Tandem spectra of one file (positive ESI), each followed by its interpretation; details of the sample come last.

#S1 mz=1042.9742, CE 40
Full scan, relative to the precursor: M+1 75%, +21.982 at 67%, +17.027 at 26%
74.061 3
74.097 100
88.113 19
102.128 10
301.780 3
Best ion formula, uncertain: C67H128NO6+. Class: Glycerolipids. Retention time: 714 s.

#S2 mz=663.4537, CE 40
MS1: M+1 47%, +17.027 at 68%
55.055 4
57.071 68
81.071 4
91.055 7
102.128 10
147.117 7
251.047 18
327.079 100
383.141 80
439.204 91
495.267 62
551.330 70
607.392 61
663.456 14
By mass alone: 102.128 C6H16N+, 91.055 C7H7+. Tentative formulas, best first: C44H59N2O3+, score 0.09. Retention time: 714 s.

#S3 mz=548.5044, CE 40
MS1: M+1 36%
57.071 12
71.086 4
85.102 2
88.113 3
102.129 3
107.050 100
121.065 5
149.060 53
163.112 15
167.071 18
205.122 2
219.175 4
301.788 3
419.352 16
[M+NH4]+ of C35H62O3; probably Irganox 1076, CCCCCCCCCCCCCCCCCCOC(=O)CCc1cc(C(C)(C)C)c(O)c(C(C)(C)C)c1 or a near isomer. Retention time: 714 s.
Peaks: m/z 57.071 C4H9+; m/z 71.086 C5H11+; m/z 107.050 C7H7O+; m/z 121.065 C8H9O+; m/z 149.060 C9H9O2+; m/z 163.112 C11H15O+; m/z 167.071 C9H11O3+
Possible structures for C35H62O3 [M+NH4]+ (probability): Irganox 1076, CCCCCCCCCCCCCCCCCCOC(=O)CCc1cc(C(C)(C)C)c(O)c(C(C)(C)C)c1 (0.78); none of these (0.22)

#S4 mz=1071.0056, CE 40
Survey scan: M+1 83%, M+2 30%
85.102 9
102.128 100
Best ion formula, uncertain: C69H132NO6+. Retention time: 715 s.
Peaks: m/z 85.102 C6H13+

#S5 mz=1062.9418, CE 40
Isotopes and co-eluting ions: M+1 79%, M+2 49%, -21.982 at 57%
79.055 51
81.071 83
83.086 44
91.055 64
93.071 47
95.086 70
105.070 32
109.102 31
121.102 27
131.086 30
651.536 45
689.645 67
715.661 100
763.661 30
Ion formula C69H124NO6+; adduct and structure open. Retention time: 715 s.
Peaks: m/z 79.055 C6H7+; m/z 81.071 C6H9+; m/z 83.086 C6H11+; m/z 91.055 C7H7+; m/z 93.071 C7H9+; m/z 95.086 C7H11+; m/z 105.070 C8H9+; m/z 109.102 C8H13+; m/z 121.102 C9H13+; m/z 131.086 C10H11+

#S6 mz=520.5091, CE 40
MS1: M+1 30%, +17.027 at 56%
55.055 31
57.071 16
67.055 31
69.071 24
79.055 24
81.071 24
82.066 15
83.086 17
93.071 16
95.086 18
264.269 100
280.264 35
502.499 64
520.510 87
Ion formula C34H66NO2+; adduct and structure open. Retention time: 716 s.
Peaks: m/z 55.055 C4H7+; m/z 57.071 C4H9+; m/z 67.055 C5H7+; m/z 69.071 C5H9+; m/z 79.055 C6H7+; m/z 81.071 C6H9+; m/z 82.066 C5H8N+; m/z 83.086 C6H11+; m/z 93.071 C7H9+; m/z 95.086 C7H11+; m/z 520.510 precursor

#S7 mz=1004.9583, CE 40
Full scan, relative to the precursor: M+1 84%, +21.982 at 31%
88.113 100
Best ion formula, uncertain: C64H126NO6+. Retention time: 716 s.

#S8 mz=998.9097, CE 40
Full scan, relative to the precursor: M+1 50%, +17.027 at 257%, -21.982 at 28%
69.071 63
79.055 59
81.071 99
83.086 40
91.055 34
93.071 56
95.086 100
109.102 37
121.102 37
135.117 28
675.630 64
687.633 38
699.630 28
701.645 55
Best ion formula, uncertain: C64H120NO6+. Retention time: 716 s.
Peaks: m/z 69.071 C5H9+; m/z 79.055 C6H7+; m/z 81.071 C6H9+; m/z 83.086 C6H11+; m/z 91.055 C7H7+; m/z 93.071 C7H9+; m/z 95.086 C7H11+; m/z 109.102 C8H13+; m/z 121.102 C9H13+; m/z 135.117 C10H15+; m/z 687.633 C45H83O4+

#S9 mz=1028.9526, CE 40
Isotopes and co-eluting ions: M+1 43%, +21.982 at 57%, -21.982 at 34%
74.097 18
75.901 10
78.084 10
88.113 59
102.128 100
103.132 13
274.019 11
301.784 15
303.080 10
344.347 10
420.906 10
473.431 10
By mass alone: 102.128 C6H16N+, 88.113 C5H14N+, 74.097 C4H12N+. Retention time: 717 s.

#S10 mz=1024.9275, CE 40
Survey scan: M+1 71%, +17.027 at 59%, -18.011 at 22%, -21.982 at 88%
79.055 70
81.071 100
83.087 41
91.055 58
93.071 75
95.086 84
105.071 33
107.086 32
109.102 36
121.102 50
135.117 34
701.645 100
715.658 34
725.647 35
C66H122NO6+; most likely C66H118O6 as [M+NH4]+. No structure assigned. Retention time: 717 s.
Peaks: m/z 79.055 C6H7+; m/z 81.071 C6H9+; m/z 83.087 C6H11+; m/z 91.055 C7H7+; m/z 93.071 C7H9+; m/z 95.086 C7H11+; m/z 105.071 C8H9+; m/z 107.086 C8H11+; m/z 109.102 C8H13+; m/z 121.102 C9H13+; m/z 135.117 C10H15+; m/z 725.647 C48H85O4+

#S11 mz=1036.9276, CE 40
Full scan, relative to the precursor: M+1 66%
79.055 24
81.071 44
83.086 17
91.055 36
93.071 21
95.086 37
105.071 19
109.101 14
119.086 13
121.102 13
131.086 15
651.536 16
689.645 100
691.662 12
Ion formula C67H122NO6+; adduct and structure open. Class: Glycerolipids. Retention time: 718 s.
Peaks: m/z 79.055 C6H7+; m/z 81.071 C6H9+; m/z 83.086 C6H11+; m/z 91.055 C7H7+; m/z 93.071 C7H9+; m/z 95.086 C7H11+; m/z 105.071 C8H9+; m/z 109.101 C8H13+; m/z 119.086 C9H11+; m/z 121.102 C9H13+; m/z 131.086 C10H11+

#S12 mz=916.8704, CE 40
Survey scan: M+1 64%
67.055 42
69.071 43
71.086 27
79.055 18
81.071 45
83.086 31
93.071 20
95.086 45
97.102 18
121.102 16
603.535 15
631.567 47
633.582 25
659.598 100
Ion formula C59H114NO5+; adduct and structure open. This scan alone may not settle the call. Retention time: 718 s.
Peaks: m/z 67.055 C5H7+; m/z 69.071 C5H9+; m/z 71.086 C5H11+; m/z 79.055 C6H7+; m/z 81.071 C6H9+; m/z 83.086 C6H11+; m/z 93.071 C7H9+; m/z 95.086 C7H11+; m/z 97.102 C7H13+; m/z 121.102 C9H13+

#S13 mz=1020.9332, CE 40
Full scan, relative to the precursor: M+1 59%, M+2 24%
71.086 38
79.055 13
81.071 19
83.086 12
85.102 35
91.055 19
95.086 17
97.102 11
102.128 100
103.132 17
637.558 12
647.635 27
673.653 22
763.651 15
Best ion formula, uncertain: C67H122NO5+. This ion alone may not settle the call. Retention time: 718 s.
Peaks: m/z 71.086 C5H11+; m/z 79.055 C6H7+; m/z 81.071 C6H9+; m/z 83.086 C6H11+; m/z 85.102 C6H13+; m/z 91.055 C7H7+; m/z 95.086 C7H11+; m/z 97.102 C7H13+; m/z 102.128 C6H16N+; m/z 637.558 C43H73O3+; m/z 673.653 C45H85O3+; m/z 763.651 C50H85NO4+•

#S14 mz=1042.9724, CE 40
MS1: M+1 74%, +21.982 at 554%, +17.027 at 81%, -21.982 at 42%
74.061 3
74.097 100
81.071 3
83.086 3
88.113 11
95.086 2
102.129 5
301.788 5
Best ion formula, uncertain: C67H128NO6+. Retention time: 719 s.

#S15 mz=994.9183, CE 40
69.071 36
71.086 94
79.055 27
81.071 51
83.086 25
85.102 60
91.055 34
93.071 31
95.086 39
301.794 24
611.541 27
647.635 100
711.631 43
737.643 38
Best ion formula, uncertain: C65H120NO5+. Retention time: 719 s.
Peaks: m/z 69.071 C5H9+; m/z 71.086 C5H11+; m/z 79.055 C6H7+; m/z 81.071 C6H9+; m/z 83.086 C6H11+; m/z 85.102 C6H13+; m/z 91.055 C7H7+; m/z 93.071 C7H9+; m/z 95.086 C7H11+

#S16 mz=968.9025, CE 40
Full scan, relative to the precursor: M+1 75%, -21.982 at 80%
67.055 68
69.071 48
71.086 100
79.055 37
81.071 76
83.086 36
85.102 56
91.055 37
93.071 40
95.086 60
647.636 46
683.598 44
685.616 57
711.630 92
By mass alone: 95.086 C7H11+, 93.071 C7H9+, 91.055 C7H7+, 85.102 C6H13+, 83.086 C6H11+, 81.071 C6H9+, 79.055 C6H7+, 71.086 C5H11+, 69.071 C5H9+, 67.055 C5H7+. Commonly read as 91.055 (benzyl or tropylium), though other structures fit. Retention time: 719 s.

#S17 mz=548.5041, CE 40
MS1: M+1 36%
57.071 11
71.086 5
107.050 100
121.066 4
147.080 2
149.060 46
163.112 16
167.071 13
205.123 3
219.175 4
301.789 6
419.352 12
[M+NH4]+ of C35H62O3; probably Irganox 1076, CCCCCCCCCCCCCCCCCCOC(=O)CCc1cc(C(C)(C)C)c(O)c(C(C)(C)C)c1 or a near isomer. Class: Fatty Acyls. Retention time: 720 s.
Peaks: m/z 57.071 C4H9+; m/z 71.086 C5H11+; m/z 107.050 C7H7O+; m/z 149.060 C9H9O2+; m/z 163.112 C11H15O+; m/z 167.071 C9H11O3+
Possible structures for C35H62O3 [M+NH4]+ (probability): Irganox 1076, CCCCCCCCCCCCCCCCCCOC(=O)CCc1cc(C(C)(C)C)c(O)c(C(C)(C)C)c1 (0.82); none of these (0.18)

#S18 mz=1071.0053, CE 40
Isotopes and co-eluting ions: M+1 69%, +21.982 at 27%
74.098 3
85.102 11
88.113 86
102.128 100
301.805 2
Best ion formula, uncertain: C69H132NO6+. Retention time: 720 s.
Peaks: m/z 85.102 C6H13+

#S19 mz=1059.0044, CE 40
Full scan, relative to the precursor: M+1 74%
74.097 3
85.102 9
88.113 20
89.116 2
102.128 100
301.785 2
Best ion formula, uncertain: C68H132NO6+. This scan alone may not settle the call. Retention time: 721 s.
Peaks: m/z 85.102 C6H13+

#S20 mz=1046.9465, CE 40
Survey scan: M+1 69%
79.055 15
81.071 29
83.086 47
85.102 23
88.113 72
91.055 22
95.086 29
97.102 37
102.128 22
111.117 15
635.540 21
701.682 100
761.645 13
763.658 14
Best ion formula, uncertain: C69H124NO5+. Retention time: 721 s.
Peaks: m/z 79.055 C6H7+; m/z 81.071 C6H9+; m/z 83.086 C6H11+; m/z 85.102 C6H13+; m/z 91.055 C7H7+; m/z 95.086 C7H11+; m/z 97.102 C7H13+; m/z 111.117 C8H15+

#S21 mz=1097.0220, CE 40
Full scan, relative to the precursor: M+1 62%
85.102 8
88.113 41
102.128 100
Best ion formula, uncertain: C71H134NO6+. Retention time: 721 s.
Peaks: m/z 85.102 C6H13+

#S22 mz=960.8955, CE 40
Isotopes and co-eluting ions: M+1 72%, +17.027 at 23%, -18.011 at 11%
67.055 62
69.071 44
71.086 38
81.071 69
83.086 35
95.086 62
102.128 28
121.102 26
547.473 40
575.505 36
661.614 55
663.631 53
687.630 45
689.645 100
Ion formula C61H118NO6+; adduct and structure open. Class: Glycerolipids. Retention time: 722 s.
Peaks: m/z 67.055 C5H7+; m/z 69.071 C5H9+; m/z 71.086 C5H11+; m/z 81.071 C6H9+; m/z 83.086 C6H11+; m/z 95.086 C7H11+; m/z 121.102 C9H13+; m/z 663.631 C43H83O4+

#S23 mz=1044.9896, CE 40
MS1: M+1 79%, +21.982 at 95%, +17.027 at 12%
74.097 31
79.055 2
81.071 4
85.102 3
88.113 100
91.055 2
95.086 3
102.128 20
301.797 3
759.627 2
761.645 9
Best ion formula, uncertain: C67H130NO6+. This scan alone may not settle the call. Retention time: 722 s.

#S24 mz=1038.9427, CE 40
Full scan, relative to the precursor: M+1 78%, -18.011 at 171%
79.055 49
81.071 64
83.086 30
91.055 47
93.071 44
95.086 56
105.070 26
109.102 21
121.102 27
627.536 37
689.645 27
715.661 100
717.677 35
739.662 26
Ion formula C67H124NO6+; adduct and structure open. Retention time: 722 s.
Peaks: m/z 79.055 C6H7+; m/z 81.071 C6H9+; m/z 83.086 C6H11+; m/z 91.055 C7H7+; m/z 93.071 C7H9+; m/z 95.086 C7H11+; m/z 105.070 C8H9+; m/z 109.102 C8H13+; m/z 121.102 C9H13+; m/z 739.662 C49H87O4+

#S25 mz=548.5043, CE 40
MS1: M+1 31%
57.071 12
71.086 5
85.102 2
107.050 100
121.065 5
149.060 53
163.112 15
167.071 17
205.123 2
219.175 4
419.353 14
[M+NH4]+ of C35H62O3; probably Irganox 1076, CCCCCCCCCCCCCCCCCCOC(=O)CCc1cc(C(C)(C)C)c(O)c(C(C)(C)C)c1 or a near isomer. Retention time: 724 s.
Peaks: m/z 57.071 C4H9+; m/z 71.086 C5H11+; m/z 107.050 C7H7O+; m/z 121.065 C8H9O+; m/z 149.060 C9H9O2+; m/z 163.112 C11H15O+; m/z 167.071 C9H11O3+
Possible structures for C35H62O3 [M+NH4]+ (probability): Irganox 1076, CCCCCCCCCCCCCCCCCCOC(=O)CCc1cc(C(C)(C)C)c(O)c(C(C)(C)C)c1 (0.82); none of these (0.18)

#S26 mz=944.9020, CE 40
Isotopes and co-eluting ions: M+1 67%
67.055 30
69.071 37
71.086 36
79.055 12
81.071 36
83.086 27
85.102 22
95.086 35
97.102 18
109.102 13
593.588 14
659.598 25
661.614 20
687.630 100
Best ion formula, uncertain: C61H118NO5+. Retention time: 725 s.
Peaks: m/z 67.055 C5H7+; m/z 69.071 C5H9+; m/z 71.086 C5H11+; m/z 79.055 C6H7+; m/z 81.071 C6H9+; m/z 83.086 C6H11+; m/z 85.102 C6H13+; m/z 95.086 C7H11+; m/z 97.102 C7H13+; m/z 109.102 C8H13+

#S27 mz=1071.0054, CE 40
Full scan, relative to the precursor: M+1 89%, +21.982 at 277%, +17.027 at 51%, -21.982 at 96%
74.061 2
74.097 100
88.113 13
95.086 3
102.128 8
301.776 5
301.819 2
Best ion formula, uncertain: C69H132NO6+. This scan alone may not settle the call. Retention time: 725 s.

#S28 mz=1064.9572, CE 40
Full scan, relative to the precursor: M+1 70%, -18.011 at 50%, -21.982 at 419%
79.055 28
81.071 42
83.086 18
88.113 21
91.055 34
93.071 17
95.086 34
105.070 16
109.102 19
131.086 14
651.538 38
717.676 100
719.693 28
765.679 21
Best ion formula, uncertain: C69H126NO6+. This scan alone may not settle the call. Retention time: 726 s.
Peaks: m/z 79.055 C6H7+; m/z 81.071 C6H9+; m/z 83.086 C6H11+; m/z 91.055 C7H7+; m/z 93.071 C7H9+; m/z 95.086 C7H11+; m/z 105.070 C8H9+; m/z 109.102 C8H13+; m/z 131.086 C10H11+; m/z 651.538 C43H71O4+; m/z 765.679 C51H89O4+

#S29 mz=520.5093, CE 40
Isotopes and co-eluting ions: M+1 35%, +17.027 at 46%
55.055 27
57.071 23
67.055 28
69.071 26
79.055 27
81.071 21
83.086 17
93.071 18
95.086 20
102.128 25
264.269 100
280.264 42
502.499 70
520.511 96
Ion formula C34H66NO2+; adduct and structure open. Retention time: 726 s.
Peaks: m/z 55.055 C4H7+; m/z 57.071 C4H9+; m/z 67.055 C5H7+; m/z 69.071 C5H9+; m/z 79.055 C6H7+; m/z 81.071 C6H9+; m/z 83.086 C6H11+; m/z 93.071 C7H9+; m/z 95.086 C7H11+; m/z 102.128 C6H16N+; m/z 520.511 precursor

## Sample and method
Sample origin: Homo sapiens
Instrument: Thermo Q Exactive HF hybrid Orbitrap
Study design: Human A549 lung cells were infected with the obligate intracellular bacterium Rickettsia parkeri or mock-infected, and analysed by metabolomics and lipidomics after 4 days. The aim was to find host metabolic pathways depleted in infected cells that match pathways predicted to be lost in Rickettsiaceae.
Sample: strain: A549; treatment: mock infection (DMEM only); material: A549 cells; time: 4 days
Title: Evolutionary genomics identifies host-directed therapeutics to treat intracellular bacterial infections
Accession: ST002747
